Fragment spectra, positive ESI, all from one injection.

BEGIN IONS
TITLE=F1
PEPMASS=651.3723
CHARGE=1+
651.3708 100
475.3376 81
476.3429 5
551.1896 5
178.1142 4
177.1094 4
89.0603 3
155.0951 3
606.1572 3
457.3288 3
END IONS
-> Precursor loses C6H8O6 to 475.3376. Ion formula probably C33H56NaO11+.

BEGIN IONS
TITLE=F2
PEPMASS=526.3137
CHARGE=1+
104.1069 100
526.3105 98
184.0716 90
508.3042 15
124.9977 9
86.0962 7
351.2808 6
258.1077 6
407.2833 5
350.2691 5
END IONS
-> Precursor loses H2O to 508.3042. Tentatively the lipid PC 16:0;O (C24H48NO9P, [M+H]+).

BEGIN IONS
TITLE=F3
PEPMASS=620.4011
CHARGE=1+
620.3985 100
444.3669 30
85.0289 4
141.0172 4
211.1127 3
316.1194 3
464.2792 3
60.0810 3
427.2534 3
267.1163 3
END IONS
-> Precursor loses C6H8O6 to 444.3669. Low-mass fragments fit 85.0289 C4H5O2+, 60.0810 C3H10N+.

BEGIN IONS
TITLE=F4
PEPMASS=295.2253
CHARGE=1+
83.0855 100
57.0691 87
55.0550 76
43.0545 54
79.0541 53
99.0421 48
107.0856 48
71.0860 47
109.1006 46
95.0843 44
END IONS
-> Ion C18H31O3+, likely [M+H]+ of C18H30O3; structure open.

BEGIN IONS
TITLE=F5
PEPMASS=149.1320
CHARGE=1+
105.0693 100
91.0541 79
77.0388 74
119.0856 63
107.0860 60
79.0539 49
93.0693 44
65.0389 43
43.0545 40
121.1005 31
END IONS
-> Precursor loses C2H4 to 121.1005, C3H6 to 107.0860, C4H8 to 93.0693. Low-mass fragments fit 105.0693 C8H9+, 91.0541 C7H7+, 77.0388 C6H5+.

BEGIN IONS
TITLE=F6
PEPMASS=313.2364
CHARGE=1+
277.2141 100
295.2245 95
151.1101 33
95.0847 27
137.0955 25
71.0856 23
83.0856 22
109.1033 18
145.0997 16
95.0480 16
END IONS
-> Precursor loses H2O to 295.2245, 2 H2O to 277.2141. Ion C18H33O4+, likely [M+H]+ of C18H32O4; structure open.

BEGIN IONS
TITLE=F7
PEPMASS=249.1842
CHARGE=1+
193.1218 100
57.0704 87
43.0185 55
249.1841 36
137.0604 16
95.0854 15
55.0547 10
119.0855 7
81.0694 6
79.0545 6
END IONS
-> Precursor loses C4H8 to 193.1218. [M+H]+ of C16H24O2, probably 3',5'-Bis(tert-butyl)-4'-hydroxyacetophenone, CC(=O)c1cc(C(C)(C)C)c(O)c(C(C)(C)C)c1.
Possible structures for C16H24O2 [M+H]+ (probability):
  3',5'-Bis(tert-butyl)-4'-hydroxyacetophenone, CC(=O)c1cc(C(C)(C)C)c(O)c(C(C)(C)C)c1 (0.78)
  1-(2,3-ditert-butyl-4-hydroxyphenyl)ethanone, CC(=O)c1ccc(O)c(C(C)(C)C)c1C(C)(C)C (0.03)
  something else (0.19)

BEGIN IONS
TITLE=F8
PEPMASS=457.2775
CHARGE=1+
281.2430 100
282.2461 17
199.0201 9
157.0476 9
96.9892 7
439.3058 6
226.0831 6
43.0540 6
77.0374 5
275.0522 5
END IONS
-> Precursor loses C6H8O6 to 281.2430. Low-mass fragments fit 43.0540 C3H7+.

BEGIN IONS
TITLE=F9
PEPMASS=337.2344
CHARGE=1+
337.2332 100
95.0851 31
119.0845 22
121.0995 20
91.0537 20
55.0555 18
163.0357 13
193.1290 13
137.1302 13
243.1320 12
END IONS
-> Ion formula probably C18H34NaO4+.

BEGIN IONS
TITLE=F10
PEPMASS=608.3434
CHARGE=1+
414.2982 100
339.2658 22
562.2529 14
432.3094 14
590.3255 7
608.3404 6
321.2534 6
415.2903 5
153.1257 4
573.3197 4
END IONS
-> Precursor loses C6H8O6 to 432.3094. Ion formula probably C32H50NO10+. Class: Steroids and steroid derivatives.
Possible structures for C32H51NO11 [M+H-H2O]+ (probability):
  Glycochenodeoxycholic acid 3-glucuronide, CC(CCC(=O)NCC(=O)O)C1CCC2C3C(O)CC4CC(OC5OC(C(=O)O)C(O)C(O)C5O)CCC4(C)C3CCC12C (0.14)
  something else (0.86)

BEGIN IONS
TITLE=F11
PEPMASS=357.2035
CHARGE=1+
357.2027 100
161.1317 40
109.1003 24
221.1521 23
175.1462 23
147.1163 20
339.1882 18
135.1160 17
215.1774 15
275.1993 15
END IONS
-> Ion C20H30NaO4+, likely [M+Na]+ of C20H30O4; structure open.

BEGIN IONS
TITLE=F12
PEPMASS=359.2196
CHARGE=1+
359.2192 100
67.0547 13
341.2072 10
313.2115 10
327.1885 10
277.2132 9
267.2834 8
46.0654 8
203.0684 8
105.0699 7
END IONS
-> Precursor loses H2O to 341.2072. Ion formula probably C20H32NaO4+.

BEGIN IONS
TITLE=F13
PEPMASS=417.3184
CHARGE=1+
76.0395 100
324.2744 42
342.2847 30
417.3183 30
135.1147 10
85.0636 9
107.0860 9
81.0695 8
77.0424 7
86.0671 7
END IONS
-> Precursor loses C2H5NO2 to 342.2847. Low-mass fragments fit 107.0860 C8H11+, 81.0695 C6H9+, 76.0395 C2H6NO2+.

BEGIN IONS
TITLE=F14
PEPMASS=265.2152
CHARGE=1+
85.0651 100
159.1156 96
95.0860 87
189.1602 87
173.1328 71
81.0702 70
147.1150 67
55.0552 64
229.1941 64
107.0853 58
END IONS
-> Precursor loses 2 H2O to 229.1941. Low-mass fragments fit 95.0860 C7H11+, 81.0702 C6H9+, 55.0552 C4H7+.

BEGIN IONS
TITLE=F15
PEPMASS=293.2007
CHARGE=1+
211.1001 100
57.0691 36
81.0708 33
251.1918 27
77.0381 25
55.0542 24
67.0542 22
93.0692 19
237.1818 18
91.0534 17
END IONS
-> Low-mass fragments fit 81.0708 C6H9+, 77.0381 C6H5+, 57.0691 C4H9+.

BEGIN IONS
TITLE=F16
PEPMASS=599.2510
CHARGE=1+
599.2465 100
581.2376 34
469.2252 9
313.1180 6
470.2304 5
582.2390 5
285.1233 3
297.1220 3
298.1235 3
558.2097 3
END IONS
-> Precursor loses H2O to 581.2376. Ion formula probably C33H35N4O7+.

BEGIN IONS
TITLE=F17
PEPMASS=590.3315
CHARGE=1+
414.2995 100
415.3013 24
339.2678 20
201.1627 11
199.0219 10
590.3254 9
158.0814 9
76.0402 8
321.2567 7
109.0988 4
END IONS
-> Precursor loses C6H8O6 to 414.2995. Low-mass fragments fit 76.0402 C2H6NO2+. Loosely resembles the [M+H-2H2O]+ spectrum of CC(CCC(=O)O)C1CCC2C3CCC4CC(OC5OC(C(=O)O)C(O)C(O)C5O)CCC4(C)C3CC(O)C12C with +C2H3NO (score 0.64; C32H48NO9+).

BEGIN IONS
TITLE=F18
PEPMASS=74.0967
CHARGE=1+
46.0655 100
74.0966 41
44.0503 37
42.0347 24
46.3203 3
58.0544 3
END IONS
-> Precursor loses C2H4 to 46.0655. The ion is C4H12N+. Class: Organonitrogen compounds.

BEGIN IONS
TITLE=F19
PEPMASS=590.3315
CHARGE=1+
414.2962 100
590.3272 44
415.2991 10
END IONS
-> Precursor loses C6H8O6 to 414.2962. Ion C30H49NNaO9+, likely [M+Na]+ of C30H49NO9; structure open. This ion alone may not settle the call.

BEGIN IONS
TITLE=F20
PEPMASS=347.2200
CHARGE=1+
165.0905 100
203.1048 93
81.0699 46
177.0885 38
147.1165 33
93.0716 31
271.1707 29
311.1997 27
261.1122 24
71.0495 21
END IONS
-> Precursor loses 2 H2O to 311.1997. Ion formula probably C21H31O4+.
Possible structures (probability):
  CCOC(=O)C(C)=CCCC1(C)CCc2c(C)c(O)c(C)c(C)c2O1 as [M+H]+ (0.17)
  Tetrahydroaldosterone, CC12CCC(O)CC1CCC1C2C2CC3(C(O)O2)C(C(=O)CO)CCC13 as [M+H-H2O]+ (0.04)
  7'-carboxy-alpha-tocotrienol, CC(=CCCC1(C)CCc2c(C)c(O)c(C)c(C)c2O1)CCC(=O)O as [M+H]+ (0.03)
  something else (0.76)

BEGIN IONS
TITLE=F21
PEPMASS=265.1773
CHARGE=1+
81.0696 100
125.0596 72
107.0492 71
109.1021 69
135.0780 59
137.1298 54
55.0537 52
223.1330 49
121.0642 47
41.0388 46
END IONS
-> Ion formula probably C11H25N2O5+. This spectrum alone may not be enough to confirm it.

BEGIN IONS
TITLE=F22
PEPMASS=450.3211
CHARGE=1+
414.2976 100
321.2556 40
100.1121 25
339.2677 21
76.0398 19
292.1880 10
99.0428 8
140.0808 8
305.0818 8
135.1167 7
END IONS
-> Precursor loses 2 H2O to 414.2976. [M+H]+ of C26H43NO5, probably glycodeoxycholic acid, CC(CCC(=O)NCC(=O)O)C1CCC2C3CCC4CC(O)CCC4(C)C3CC(O)C12C. Class: Steroids and steroid derivatives.
Possible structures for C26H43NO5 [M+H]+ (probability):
  glycodeoxycholic acid, CC(CCC(=O)NCC(=O)O)C1CCC2C3CCC4CC(O)CCC4(C)C3CC(O)C12C (0.80)
  something else (0.20)

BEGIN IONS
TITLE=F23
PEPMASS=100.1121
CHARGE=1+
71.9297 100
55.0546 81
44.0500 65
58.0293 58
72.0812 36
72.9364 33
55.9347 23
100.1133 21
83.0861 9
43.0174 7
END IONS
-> Precursor loses C2H4 to 72.0812, C2H7N to 55.0546, C4H8 to 44.0500. Ion C6H14N+, likely [M+H]+ of C6H13N; structure open. Much of the strong signal is not assigned to this ion.

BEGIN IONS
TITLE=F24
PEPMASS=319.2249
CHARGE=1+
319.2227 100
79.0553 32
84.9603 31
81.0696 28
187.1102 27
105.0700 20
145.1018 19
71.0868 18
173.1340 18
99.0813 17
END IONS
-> Low-mass fragments fit 105.0700 C8H9+, 81.0696 C6H9+, 79.0553 C6H7+.

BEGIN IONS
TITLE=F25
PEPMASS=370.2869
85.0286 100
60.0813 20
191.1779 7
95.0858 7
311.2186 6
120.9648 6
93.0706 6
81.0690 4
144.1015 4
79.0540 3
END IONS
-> Low-mass fragments fit 95.0858 C7H11+, 85.0286 C4H5O2+, 60.0813 C3H10N+.

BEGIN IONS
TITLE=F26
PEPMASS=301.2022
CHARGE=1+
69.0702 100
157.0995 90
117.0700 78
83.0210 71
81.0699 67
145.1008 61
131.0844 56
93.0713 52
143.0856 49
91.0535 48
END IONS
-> Low-mass fragments fit 81.0699 C6H9+, 69.0702 C5H9+.

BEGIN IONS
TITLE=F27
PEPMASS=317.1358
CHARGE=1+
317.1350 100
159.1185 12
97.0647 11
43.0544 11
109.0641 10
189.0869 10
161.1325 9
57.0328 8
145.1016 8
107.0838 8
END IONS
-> Ion formula probably C16H22NaO5+.

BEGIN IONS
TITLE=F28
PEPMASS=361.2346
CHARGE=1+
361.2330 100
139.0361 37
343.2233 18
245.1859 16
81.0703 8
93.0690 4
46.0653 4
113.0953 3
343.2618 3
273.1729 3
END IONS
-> Precursor loses H2O to 343.2233. Ion formula probably C20H34NaO4+.

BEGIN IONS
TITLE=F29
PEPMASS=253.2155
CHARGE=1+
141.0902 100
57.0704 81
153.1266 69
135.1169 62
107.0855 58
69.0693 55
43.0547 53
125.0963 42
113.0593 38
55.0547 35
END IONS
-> Ion C16H29O2+, likely [M+H]+ of C16H28O2; structure open.

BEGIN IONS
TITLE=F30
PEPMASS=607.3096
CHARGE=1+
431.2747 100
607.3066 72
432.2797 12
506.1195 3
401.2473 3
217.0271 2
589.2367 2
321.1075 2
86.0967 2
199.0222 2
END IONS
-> Precursor loses C6H8O6 to 431.2747. [M+Na]+ of C30H48O11; probably Cholic acid glucuronide, CC(CCC(=O)O)C1CCC2C3C(O)CC4CC(OC5OC(C(=O)O)C(O)C(O)C5O)CCC4(C)C3CC(O)C12C or a near isomer. Class: Steroids and steroid derivatives.
Possible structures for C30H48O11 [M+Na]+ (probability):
  choloyl-24-O-(beta-glucuronate), CC(CCC(=O)OC1OC(C(=O)O)C(O)C(O)C1O)C1CCC2C3C(O)CC4CC(O)CCC4(C)C3CC(O)C12C (0.07)
  Cholic acid glucuronide, CC(CCC(=O)O)C1CCC2C3C(O)CC4CC(OC5OC(C(=O)O)C(O)C(O)C5O)CCC4(C)C3CC(O)C12C (0.04)
  something else (0.89)

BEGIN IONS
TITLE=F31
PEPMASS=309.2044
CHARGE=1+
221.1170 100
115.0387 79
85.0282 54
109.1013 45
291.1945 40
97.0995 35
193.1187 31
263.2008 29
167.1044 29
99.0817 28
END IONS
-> Precursor loses H2O to 291.1945. Ion formula probably C18H29O4+.

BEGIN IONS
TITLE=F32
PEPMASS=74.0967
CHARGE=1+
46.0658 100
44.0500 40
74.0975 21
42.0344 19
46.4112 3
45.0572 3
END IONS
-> Precursor loses C2H4 to 46.0658. The ion is C4H12N+. Class: Organonitrogen compounds.

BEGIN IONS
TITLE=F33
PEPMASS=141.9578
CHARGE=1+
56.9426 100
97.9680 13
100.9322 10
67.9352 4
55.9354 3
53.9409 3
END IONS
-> Likely inorganic or metal-containing ion.

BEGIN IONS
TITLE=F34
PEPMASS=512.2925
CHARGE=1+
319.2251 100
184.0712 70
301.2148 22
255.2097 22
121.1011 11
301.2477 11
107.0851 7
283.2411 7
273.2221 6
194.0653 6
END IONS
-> Low-mass fragments fit 121.1011 C9H13+, 107.0851 C8H11+.

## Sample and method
Organism or sample type: Homo sapiens
Instrument: 6545 Q-TOF LC/MS
Title: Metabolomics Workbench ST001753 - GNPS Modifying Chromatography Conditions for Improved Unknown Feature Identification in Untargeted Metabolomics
